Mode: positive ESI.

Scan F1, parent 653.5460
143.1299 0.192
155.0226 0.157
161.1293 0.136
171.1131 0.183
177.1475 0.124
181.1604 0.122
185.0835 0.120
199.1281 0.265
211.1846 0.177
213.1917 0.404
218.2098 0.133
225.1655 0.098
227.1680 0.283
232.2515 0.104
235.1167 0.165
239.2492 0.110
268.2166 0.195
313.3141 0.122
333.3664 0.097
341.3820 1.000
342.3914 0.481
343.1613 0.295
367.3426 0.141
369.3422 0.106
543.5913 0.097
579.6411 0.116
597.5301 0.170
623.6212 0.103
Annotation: Composition C43H73O4+; not identified further. A better scan would help confirm this. Some main peaks are unassigned, so the spectrum may be mixed. Elutes at 3141 s.

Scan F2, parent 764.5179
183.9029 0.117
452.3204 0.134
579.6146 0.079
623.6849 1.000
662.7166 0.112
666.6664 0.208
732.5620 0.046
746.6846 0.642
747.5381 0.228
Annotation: Composition C43H75NO8P+; not identified further. A better scan would help confirm this. Some main peaks are unassigned, so the spectrum may be mixed. Elutes at 3072 s.

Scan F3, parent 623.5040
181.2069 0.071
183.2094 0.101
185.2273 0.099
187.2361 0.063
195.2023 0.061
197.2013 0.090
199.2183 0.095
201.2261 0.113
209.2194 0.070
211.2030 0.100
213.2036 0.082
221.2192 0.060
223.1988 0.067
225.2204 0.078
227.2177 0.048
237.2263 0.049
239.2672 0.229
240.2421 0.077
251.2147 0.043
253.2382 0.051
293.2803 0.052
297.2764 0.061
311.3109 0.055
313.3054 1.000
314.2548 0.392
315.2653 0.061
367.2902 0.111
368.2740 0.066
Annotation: Composition C41H67O4+; not identified further. A better scan would help confirm this. Some main peaks are unassigned, so the spectrum may be mixed. Elutes at 3135 s.

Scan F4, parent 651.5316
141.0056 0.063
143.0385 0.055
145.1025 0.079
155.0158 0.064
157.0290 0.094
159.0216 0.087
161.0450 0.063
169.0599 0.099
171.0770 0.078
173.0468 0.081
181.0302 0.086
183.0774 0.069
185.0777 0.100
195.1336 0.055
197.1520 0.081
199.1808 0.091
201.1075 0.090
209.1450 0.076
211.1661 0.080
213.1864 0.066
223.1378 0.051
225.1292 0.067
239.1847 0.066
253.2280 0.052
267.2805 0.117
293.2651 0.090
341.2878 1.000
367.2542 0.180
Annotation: Composition C43H71O4+; not identified further. A better scan would help confirm this. Some main peaks are unassigned, so the spectrum may be mixed. Elutes at 3002 s.

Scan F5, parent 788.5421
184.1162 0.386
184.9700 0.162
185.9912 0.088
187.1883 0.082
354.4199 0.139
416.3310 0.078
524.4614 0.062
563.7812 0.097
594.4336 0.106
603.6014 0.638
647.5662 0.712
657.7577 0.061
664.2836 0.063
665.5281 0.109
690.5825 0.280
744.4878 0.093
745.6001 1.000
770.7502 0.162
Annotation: Composition C42H79NO10P+; not identified further. A better scan would help confirm this. Some main peaks are unassigned, so the spectrum may be mixed. Elutes at 3162 s.

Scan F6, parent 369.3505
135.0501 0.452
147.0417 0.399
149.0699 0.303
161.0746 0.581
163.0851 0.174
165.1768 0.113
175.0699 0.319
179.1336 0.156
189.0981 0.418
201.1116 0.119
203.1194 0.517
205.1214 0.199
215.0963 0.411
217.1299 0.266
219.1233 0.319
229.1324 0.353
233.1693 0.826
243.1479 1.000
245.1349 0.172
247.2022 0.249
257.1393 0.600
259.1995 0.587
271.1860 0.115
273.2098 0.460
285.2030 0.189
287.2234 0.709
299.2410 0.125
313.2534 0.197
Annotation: Composition C27H45+; not identified further. A better scan would help confirm this. Some main peaks are unassigned, so the spectrum may be mixed. Elutes at 3083 s.

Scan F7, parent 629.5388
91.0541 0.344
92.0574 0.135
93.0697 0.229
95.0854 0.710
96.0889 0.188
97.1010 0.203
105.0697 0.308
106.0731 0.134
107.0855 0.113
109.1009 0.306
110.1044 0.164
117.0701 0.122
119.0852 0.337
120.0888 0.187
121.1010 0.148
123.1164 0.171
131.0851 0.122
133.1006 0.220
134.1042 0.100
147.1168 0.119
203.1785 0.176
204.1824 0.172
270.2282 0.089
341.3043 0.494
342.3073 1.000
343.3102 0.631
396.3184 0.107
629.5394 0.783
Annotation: Small ions: 147.1168 C11H15+, 133.1006 C10H13+, 131.0851 C10H11+, 123.1164 C9H15+, 121.1010 C9H13+, 119.0852 C9H11+, 117.0701 C9H9+, 109.1009 C8H13+, 107.0855 C8H11+, 105.0697 C8H9+, 97.1010 C7H13+, 95.0854 C7H11+, 93.0697 C7H9+, 91.0541 C7H7+. No formula scored well. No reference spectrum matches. Elutes at 2988 s.

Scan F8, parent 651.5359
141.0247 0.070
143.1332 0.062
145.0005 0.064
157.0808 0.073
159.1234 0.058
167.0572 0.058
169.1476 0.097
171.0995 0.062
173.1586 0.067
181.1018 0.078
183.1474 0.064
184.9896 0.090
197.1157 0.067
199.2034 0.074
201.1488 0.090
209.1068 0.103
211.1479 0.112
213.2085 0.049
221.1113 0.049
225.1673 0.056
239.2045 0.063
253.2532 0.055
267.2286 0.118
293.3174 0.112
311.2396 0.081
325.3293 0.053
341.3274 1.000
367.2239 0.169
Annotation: Composition C43H71O4+; not identified further. A better scan would help confirm this. Some main peaks are unassigned, so the spectrum may be mixed. Elutes at 3136 s.

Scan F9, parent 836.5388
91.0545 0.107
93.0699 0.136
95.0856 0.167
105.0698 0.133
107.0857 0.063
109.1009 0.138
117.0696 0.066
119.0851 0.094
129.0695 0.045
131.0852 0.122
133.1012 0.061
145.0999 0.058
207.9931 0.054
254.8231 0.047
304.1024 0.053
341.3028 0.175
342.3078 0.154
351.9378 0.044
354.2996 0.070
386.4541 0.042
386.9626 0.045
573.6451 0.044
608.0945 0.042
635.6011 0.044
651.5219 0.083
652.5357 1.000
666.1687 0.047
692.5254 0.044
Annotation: Composition C46H79NO10P+; not identified further. Elutes at 3131 s.

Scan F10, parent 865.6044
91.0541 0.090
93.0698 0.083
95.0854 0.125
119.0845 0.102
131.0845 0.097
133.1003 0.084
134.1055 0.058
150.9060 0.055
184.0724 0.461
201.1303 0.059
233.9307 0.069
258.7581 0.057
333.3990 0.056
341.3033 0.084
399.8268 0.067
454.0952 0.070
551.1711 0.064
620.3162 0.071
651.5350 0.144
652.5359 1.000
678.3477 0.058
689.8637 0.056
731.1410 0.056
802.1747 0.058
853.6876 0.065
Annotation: Ion formula probably C48H86N2O9P+. Elutes at 3004 s.

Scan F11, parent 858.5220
184.0396 0.091 "C11H6NO2+"
207.8722 0.139
651.5640 0.329
673.5671 1.000 "C43H78O3P+"
674.5222 0.052
691.6116 0.082
760.6749 0.138
761.5748 0.053
771.5723 0.643
773.0758 0.043
Annotation: Ion C46H78NNaO10P+, likely [M+Na]+ of C46H78NO10P; structure open. Class: Glycerophospholipids. A better scan would help confirm this. Estimated probability 0.91. Elutes at 3051 s.

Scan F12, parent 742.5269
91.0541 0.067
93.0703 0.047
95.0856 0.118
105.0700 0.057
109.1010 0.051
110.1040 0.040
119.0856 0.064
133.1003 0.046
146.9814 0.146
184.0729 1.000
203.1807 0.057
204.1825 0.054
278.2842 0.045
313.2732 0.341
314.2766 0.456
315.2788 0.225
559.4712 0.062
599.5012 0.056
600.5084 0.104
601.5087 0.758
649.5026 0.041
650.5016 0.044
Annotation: Ion formula probably C41H75NO8P+. Class: Glycerophospholipids. The selected precursor is its M+2 isotope peak. Estimated probability 0.87. Elutes at 3178 s.

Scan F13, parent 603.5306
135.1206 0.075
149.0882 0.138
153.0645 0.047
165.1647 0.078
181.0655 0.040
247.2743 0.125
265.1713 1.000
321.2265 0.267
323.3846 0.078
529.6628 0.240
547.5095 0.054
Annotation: Composition C39H71O4+; not identified further. A better scan would help confirm this. Elutes at 3086 s.

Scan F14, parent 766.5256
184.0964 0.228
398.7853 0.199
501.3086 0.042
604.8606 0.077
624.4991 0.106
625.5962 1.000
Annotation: Ion formula probably C43H75NO8P+. The selected precursor is its M+2 isotope peak. Elutes at 3127 s.

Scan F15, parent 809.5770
183.9631 1.000 "C2H3NO7P+"
184.9568 0.357
185.9828 0.233 "C5H3N2O4P+•"
Annotation: A weak lead: PE 40:6, C45H78NO8P, [M+NH4]+. A better scan would help confirm this. Estimated probability 0.67. Elutes at 3035 s.

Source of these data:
Source: Mus musculus
Instrument: LTQ Orbitrap Velos
Run details: time: 1 days; material: brain cortex; extract: MPLEx chloroform/methanol, lipid phase; treatment: wild-type West Nile virus; method: LC-MS/MS lipidomics, positive mode, C18 150 mm; strain: C57BL/6J
Study: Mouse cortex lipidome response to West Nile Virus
